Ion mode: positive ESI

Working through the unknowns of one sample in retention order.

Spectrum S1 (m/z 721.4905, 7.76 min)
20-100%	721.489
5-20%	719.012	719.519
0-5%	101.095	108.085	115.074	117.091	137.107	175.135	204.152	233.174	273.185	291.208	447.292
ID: By mass alone: 137.107 C8H13N2+, 117.091 C6H13O2+.

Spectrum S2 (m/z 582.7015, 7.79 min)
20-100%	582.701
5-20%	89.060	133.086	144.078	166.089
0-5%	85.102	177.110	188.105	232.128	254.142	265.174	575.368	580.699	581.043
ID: By mass alone: 133.086 C6H13O3+, 89.060 C4H9O2+. Often a marker: 133.086 (polyethylene glycol unit), 89.060 (polyethylene glycol unit); isomers are possible.

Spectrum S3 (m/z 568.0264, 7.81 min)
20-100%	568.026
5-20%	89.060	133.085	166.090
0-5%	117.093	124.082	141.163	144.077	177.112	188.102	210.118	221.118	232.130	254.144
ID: By mass alone: 141.163 C10H21+, 89.060 C4H9O2+. Often a marker: 89.060 (polyethylene glycol unit); isomers are possible.

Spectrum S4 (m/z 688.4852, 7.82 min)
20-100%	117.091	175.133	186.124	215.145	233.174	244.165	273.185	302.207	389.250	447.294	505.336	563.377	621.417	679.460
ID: By mass alone: 117.091 C6H13O2+.

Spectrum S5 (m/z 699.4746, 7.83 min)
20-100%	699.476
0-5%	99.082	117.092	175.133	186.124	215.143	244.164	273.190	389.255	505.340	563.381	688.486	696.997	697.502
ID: Unassigned.

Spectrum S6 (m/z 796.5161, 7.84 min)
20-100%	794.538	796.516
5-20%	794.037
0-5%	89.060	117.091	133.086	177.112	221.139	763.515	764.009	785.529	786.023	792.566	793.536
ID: By mass alone: 133.086 C6H13O3+, 89.060 C4H9O2+.

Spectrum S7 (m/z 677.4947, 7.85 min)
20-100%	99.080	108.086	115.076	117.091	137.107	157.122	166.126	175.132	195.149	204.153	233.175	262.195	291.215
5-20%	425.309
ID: By mass alone: 157.122 C9H17O2+, 137.107 C8H13N2+, 117.091 C6H13O2+.

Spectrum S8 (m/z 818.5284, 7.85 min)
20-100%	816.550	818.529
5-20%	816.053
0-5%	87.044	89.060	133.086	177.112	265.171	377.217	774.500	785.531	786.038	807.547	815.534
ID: Ion formula probably C46H77NO9P+. This scan alone may not settle the call.
